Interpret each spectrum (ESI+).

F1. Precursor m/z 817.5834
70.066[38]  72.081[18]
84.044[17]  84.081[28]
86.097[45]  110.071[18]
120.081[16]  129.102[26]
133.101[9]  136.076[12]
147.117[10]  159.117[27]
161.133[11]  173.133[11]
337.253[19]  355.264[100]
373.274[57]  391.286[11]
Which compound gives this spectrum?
Low-mass fragments fit 173.133 C13H17+, 161.133 C12H17+, 159.117 C12H15+, 147.117 C11H15+, 136.076 C8H10NO+, 133.101 C10H13+, 120.081 C8H10N+, 110.071 C5H8N3+, 86.097 C5H12N+, 84.081 C5H10N+, 84.044 C4H6NO+, 72.081 C4H10N+, 70.066 C4H8N+. Retention 278 s.

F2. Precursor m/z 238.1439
56.965[3]  109.065[4]
136.113[5] [C9H14N+]  137.096[3]
178.123[100] [C11H16NO+ (C2H4O2 lost)]  179.126[5]
215.119[5]  224.125[11]
238.144[83] [precursor]
What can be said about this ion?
C13H20NO3+; most likely C13H19NO3 as [M+H]+. No structure assigned. (p = 0.84). Retention 280 s.

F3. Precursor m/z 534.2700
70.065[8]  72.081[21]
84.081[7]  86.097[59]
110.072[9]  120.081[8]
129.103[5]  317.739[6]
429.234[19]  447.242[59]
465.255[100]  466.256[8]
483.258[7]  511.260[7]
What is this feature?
Low-mass fragments fit 120.081 C8H10N+, 86.097 C5H12N+, 84.081 C5H10N+, 72.081 C4H10N+, 70.065 C4H8N+. Retention 282 s.

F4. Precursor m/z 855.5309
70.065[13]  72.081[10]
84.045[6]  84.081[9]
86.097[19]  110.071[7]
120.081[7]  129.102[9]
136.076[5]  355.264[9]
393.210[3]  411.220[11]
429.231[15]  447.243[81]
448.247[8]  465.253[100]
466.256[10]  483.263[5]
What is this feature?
Low-mass fragments fit 136.076 C8H10NO+, 120.081 C8H10N+, 110.071 C5H8N3+, 86.097 C5H12N+, 84.081 C5H10N+, 84.045 C4H6NO+, 72.081 C4H10N+, 70.065 C4H8N+. Retention 292 s.

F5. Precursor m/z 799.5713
107.086[3]  133.101[3]
145.101[4]  147.117[3]
159.117[5] [C12H15+]  199.148[4]
213.164[7] [C16H21+]  227.144[3]
227.179[3]  241.195[3]
245.154[6] [C16H21O2+]  247.169[3]
319.242[5] [C24H31+]  337.253[6] [C24H33O+]
355.264[100] [C24H35O2+]  356.267[10]
373.274[31] [C24H37O3+]  374.277[3]
What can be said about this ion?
Tentative composition C48H79O9+. Another ion of the same compound would help confirm this. (p = 0.89). Retention 292 s.

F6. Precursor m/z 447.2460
130.050[3]  148.061[1]
314.323[1]  391.159[1]
393.210[13]  394.214[1]
411.222[36] [C28H29NO2+•]  412.223[5]
428.191[1]  429.178[1]
429.232[29] [C28H30FN2O+ (H2O lost)]  430.234[4]
447.244[100] [precursor]
What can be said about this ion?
Tentative composition C28H32FN2O2+. A better scan would help confirm this. (p = 0.63). Retention 293 s.

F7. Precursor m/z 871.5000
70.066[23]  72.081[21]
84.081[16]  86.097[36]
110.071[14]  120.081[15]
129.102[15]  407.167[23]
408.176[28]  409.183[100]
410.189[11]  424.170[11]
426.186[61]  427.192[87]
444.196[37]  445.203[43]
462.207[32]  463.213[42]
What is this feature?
Low-mass fragments fit 120.081 C8H10N+, 110.071 C5H8N3+, 86.097 C5H12N+, 84.081 C5H10N+, 72.081 C4H10N+, 70.066 C4H8N+. Retention 293 s.

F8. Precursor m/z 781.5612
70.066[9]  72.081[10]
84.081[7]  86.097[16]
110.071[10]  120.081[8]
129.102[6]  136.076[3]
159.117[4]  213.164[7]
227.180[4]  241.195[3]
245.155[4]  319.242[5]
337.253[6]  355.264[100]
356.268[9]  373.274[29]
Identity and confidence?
Low-mass fragments fit 120.081 C8H10N+, 110.071 C5H8N3+, 86.097 C5H12N+, 84.081 C5H10N+, 72.081 C4H10N+, 70.066 C4H8N+. Retention 294 s.

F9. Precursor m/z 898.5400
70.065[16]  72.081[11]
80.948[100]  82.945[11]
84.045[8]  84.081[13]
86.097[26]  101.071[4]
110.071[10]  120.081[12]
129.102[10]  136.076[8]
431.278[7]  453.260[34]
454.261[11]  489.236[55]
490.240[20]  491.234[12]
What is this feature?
Low-mass fragments fit 136.076 C8H10NO+, 120.081 C8H10N+, 110.071 C5H8N3+, 86.097 C5H12N+, 84.081 C5H10N+, 84.045 C4H6NO+, 72.081 C4H10N+, 70.065 C4H8N+. Retention 295 s.

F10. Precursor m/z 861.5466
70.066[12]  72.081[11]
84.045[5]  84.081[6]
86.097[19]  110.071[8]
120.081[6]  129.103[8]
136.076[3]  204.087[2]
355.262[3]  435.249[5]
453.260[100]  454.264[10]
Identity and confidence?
Low-mass fragments fit 120.081 C8H10N+, 110.071 C5H8N3+, 86.097 C5H12N+, 84.081 C5H10N+, 72.081 C4H10N+, 70.066 C4H8N+. Retention 296 s.

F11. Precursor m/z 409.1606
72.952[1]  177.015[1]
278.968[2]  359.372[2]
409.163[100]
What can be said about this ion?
Tentative composition C22H26NaO6+. A better scan would help confirm this. Retention 300 s.

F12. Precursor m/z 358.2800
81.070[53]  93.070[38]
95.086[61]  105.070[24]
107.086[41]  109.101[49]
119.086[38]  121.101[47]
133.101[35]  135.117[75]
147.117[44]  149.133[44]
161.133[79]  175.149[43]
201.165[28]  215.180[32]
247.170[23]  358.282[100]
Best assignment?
Low-mass fragments fit 149.133 C11H17+, 147.117 C11H15+, 135.117 C10H15+, 133.101 C10H13+, 121.101 C9H13+, 119.086 C9H11+, 109.101 C8H13+, 107.086 C8H11+, 105.070 C8H9+, 95.086 C7H11+, 93.070 C7H9+, 81.070 C6H9+. Retention 301 s.

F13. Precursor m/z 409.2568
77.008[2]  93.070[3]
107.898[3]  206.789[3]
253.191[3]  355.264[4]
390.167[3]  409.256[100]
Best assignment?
Tentative composition C21H38NaO6+. Another ion of the same compound would help confirm this. Retention 301 s.

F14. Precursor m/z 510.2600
57.062[3]  70.066[7] [C4H8N+]
81.070[4] [C6H9+]  86.097[19] [C5H12N+]
105.023[3]  110.072[4] [C5H8N3+]
138.053[16] [C5H9NNaO2+]  216.101[3] [C13H14NO2+]
254.117[8] [C16H16NO2+]  270.852[4]
300.121[16] [C15H19NNaO4+]  306.210[4] [C21H26N2+•]
367.202[6] [C22H27N2O3+]  413.204[25] [C21H30N2NaO5+ (C5H7NO lost)]
510.258[100] [precursor]
Best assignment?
C26H37N3NaO6+; most likely C26H37N3O6 as [M+Na]+. No structure assigned. (p = 0.76). Retention 309 s.

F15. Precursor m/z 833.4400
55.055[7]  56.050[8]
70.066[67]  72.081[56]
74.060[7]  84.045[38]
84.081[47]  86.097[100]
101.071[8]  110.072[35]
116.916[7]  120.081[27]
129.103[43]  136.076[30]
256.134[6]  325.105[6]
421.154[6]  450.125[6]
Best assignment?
Low-mass fragments fit 136.076 C8H10NO+, 120.081 C8H10N+, 101.071 C4H9N2O+, 86.097 C5H12N+, 84.081 C5H10N+, 84.045 C4H6NO+, 74.060 C3H8NO+, 72.081 C4H10N+, 70.066 C4H8N+, 56.050 C3H6N+, 55.055 C4H7+. Retention 310 s.

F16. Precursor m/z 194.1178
58.066[16] [C3H8N+]  107.049[1]
111.969[1]  130.966[3]
135.044[54] [C8H7O2+ (C3H9N lost)]  148.977[7]
149.060[1]  166.086[1]
170.974[1]  188.925[2]
194.118[100] [precursor]
What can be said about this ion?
[M]+ of C11H16NO2; best candidate, uncertain: (4-carboxyphenyl)methyl-trimethylazanium, C[N+](C)(C)Cc1ccc(C(=O)O)cc1. (p = 0.56). Retention 311 s.
Structure candidates for C11H16NO2 [M]+, most likely first: 0.56 (4-carboxyphenyl)methyl-trimethylazanium, C[N+](C)(C)Cc1ccc(C(=O)O)cc1; 0.06 (3-carboxyphenyl)methyl-trimethylazanium, C[N+](C)(C)Cc1cccc(C(=O)O)c1; 0.38 none of these

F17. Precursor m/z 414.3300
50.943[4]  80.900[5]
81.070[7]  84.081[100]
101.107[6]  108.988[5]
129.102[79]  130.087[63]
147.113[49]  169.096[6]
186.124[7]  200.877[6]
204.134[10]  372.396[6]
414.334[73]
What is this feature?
Low-mass fragments fit 147.113 C6H15N2O2+, 130.087 C6H12NO2+, 101.107 C5H13N2+, 84.081 C5H10N+, 81.070 C6H9+. Retention 313 s.

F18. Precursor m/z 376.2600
57.070[13] [C4H9+ (piece *C(C)(C)C)]  126.055[1] [C6H8NO2+]
209.129[9] [C11H17N2O2+]  218.129[3] [C12H16N3O+]
219.115[1]  238.837[1]
275.176[4] [C16H23N2O2+ (piece *c1cc(NC(=O)C(C)(C)C)cc(NC(=O)C(C)(C)C)c1)]  292.202[6] [C16H26N3O2+ (piece *Nc1cc(NC(=O)C(C)(C)C)cc(NC(=O)C(C)(C)C)c1)]
293.185[7] [C16H25N2O3+ (C5H9N lost)]  302.187[18] [C17H24N3O2+ (C4H10O lost)]
303.190[1]  357.270[1]
358.247[2]  376.260[100] [precursor]
Best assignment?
[M+H]+ of C21H33N3O3, probably CC(C)(C)C(=O)Nc1cc(NC(=O)C(C)(C)C)cc(NC(=O)C(C)(C)C)c1. (p = 0.76). Retention 314 s.
Structure candidates for C21H33N3O3 [M+H]+, most likely first: 0.76 CC(C)(C)C(=O)Nc1cc(NC(=O)C(C)(C)C)cc(NC(=O)C(C)(C)C)c1; 0.24 none of these

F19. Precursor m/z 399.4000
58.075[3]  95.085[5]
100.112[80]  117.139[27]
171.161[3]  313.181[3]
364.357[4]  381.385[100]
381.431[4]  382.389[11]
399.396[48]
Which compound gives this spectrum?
Low-mass fragments fit 117.139 C6H17N2+, 100.112 C6H14N+. Retention 322 s.

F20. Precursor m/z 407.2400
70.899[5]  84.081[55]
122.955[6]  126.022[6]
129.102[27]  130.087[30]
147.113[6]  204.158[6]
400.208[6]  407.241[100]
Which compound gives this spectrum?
Low-mass fragments fit 147.113 C6H15N2O2+, 130.087 C6H12NO2+, 84.081 C5H10N+. Retention 325 s.

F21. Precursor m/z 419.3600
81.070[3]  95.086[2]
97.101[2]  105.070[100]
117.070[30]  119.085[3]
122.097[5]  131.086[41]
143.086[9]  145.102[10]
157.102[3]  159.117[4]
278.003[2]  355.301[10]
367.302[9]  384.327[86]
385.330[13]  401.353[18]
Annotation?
Low-mass fragments fit 145.102 C11H13+, 143.086 C11H11+, 131.086 C10H11+, 122.097 C8H12N+, 117.070 C9H9+, 105.070 C8H9+. Retention 325 s.

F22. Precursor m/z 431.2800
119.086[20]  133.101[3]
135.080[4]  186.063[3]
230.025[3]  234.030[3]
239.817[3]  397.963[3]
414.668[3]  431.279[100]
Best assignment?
Low-mass fragments fit 135.080 C9H11O+, 133.101 C10H13+, 119.086 C9H11+. Retention 328 s.

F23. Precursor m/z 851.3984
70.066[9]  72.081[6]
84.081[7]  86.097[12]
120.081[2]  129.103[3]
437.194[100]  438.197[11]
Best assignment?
Low-mass fragments fit 86.097 C5H12N+, 84.081 C5H10N+, 72.081 C4H10N+, 70.066 C4H8N+. Retention 329 s.

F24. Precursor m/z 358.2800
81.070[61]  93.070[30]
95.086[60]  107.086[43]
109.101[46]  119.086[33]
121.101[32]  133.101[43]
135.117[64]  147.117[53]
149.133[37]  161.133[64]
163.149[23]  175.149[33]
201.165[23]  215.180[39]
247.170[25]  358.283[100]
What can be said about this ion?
Low-mass fragments fit 149.133 C11H17+, 147.117 C11H15+, 135.117 C10H15+, 133.101 C10H13+, 121.101 C9H13+, 119.086 C9H11+, 109.101 C8H13+, 107.086 C8H11+, 95.086 C7H11+, 93.070 C7H9+, 81.070 C6H9+. Retention 333 s.

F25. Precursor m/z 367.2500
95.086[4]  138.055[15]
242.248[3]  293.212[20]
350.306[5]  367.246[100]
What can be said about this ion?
Low-mass fragments fit 138.055 C7H8NO2+, 95.086 C7H11+. Retention 334 s.

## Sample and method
Species: Mus musculus
Mass spectrometer: Q Exactive
Study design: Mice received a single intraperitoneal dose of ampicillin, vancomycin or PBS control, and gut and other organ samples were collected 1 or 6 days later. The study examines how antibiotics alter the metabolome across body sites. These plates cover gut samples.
Material: ileum
Method: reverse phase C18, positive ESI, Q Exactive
Extract: methanol-water (1:1)
Project: ABX 3D Mouse Plates 1-16
Keywords: 3DMouse
